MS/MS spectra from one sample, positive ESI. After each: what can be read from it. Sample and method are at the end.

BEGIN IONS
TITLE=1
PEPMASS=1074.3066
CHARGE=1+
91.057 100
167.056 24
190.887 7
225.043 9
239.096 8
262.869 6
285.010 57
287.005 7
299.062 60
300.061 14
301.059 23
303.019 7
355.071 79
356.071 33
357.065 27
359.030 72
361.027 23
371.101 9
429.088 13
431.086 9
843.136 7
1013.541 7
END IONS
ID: Reads as siloxane background ion. (p = 0.95). Retention time: 22.2 min.

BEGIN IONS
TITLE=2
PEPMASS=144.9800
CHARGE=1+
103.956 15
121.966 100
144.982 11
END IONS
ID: Reads as inorganic or metal-containing ion. (p = 0.65). Retention time: 22.9 min.

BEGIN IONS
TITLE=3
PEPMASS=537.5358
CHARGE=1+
281.295 29 C18H37N2+
282.279 100 C18H36NO+
299.305 21 C18H39N2O+
537.533 7 precursor
END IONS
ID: [M+H]+ of C34H68N2O2; a weak lead is N-[2-(hexadecanoylamino)ethyl]hexadecanamide, CCCCCCCCCCCCCCCC(=O)NCCNC(=O)CCCCCCCCCCCCCCC or something close to it. (p = 0.58). Retention time: 20.0 min.
Structure candidates for C34H68N2O2 [M+H]+, most likely first: N-[2-(hexadecanoylamino)ethyl]hexadecanamide, CCCCCCCCCCCCCCCC(=O)NCCNC(=O)CCCCCCCCCCCCCCC: 0.58; 2-hexyl-N-[2-(2-hexyldecanoylamino)ethyl]decanamide, CCCCCCCCC(CCCCCC)C(=O)NCCNC(=O)C(CCCCCC)CCCCCCCC: 0.04; something else: 0.38

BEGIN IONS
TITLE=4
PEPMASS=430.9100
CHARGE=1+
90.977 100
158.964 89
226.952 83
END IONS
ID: Reads as inorganic or metal-containing ion. (p = 0.80). Retention time: 21.2 min.

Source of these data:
Mass spectrometer: Q-Exactive
Sample: run type: blank
Title: Fusarium - Serratia Interaction
Tags: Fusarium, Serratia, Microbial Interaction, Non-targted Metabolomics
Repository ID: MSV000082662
